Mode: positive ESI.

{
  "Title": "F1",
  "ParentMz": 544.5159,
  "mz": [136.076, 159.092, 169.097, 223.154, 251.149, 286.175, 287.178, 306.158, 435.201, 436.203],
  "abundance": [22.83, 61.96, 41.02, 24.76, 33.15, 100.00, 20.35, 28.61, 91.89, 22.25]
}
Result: Small ions: 159.092 C10H11N2+, 136.076 C8H10NO+. Observed at 3.6 min.

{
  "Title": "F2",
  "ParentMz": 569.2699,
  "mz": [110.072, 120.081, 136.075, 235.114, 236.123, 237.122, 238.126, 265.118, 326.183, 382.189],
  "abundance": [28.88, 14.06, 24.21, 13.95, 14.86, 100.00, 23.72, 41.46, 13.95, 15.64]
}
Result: Small ions: 120.081 C8H10N+. Observed at 3.7 min.

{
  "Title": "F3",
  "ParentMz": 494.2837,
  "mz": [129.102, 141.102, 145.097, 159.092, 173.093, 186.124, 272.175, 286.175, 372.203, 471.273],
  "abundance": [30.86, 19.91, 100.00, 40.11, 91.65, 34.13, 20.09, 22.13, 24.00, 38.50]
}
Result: Small ions: 159.092 C10H11N2+, 145.097 C6H13N2O2+, 129.102 C6H13N2O+. Observed at 3.7 min.

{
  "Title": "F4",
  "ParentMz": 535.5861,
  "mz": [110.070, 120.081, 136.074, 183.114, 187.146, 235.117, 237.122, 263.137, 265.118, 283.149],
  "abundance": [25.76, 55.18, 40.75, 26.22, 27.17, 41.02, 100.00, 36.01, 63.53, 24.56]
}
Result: Small ions: 120.081 C8H10N+, 110.070 C5H8N3+. Observed at 3.8 min.

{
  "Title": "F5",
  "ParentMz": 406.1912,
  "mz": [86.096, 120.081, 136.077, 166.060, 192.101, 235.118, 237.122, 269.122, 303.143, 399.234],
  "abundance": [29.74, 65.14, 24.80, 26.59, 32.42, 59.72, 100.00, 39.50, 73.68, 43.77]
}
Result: Small ions: 120.081 C8H10N+, 86.096 C5H12N+. Observed at 3.8 min.

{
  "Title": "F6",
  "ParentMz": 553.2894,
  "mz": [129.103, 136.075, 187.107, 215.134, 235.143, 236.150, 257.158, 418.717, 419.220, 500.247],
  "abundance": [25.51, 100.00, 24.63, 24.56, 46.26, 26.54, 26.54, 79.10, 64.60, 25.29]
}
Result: Small ions: 129.103 C6H13N2O+. Observed at 3.9 min.

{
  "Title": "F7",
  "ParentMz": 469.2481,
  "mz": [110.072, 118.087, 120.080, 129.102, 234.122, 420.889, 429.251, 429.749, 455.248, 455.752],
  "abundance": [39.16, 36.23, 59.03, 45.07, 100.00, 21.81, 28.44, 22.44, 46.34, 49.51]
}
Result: Small ions: 120.080 C8H10N+, 118.087 C5H12NO2+. Observed at 3.9 min.

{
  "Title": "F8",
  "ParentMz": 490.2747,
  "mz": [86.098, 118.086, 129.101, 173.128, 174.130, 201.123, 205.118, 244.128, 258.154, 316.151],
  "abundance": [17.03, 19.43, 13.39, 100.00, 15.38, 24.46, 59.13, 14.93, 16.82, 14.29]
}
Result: Small ions: 118.086 C5H12NO2+. Observed at 4.0 min.

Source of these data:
Species: Homo sapiens
Instrument: maXis
Study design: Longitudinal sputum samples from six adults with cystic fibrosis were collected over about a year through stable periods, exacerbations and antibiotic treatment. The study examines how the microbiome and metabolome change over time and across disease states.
This injection: method: Bruker maXis Impact II, C18 reversed-phase LC-MS/MS; material: sputum; clinical group: cystic fibrosis; extract: ethyl acetate and methanol
Project: Longitudinal CF Sputum Samples
Tags: Cystic Fibrosis
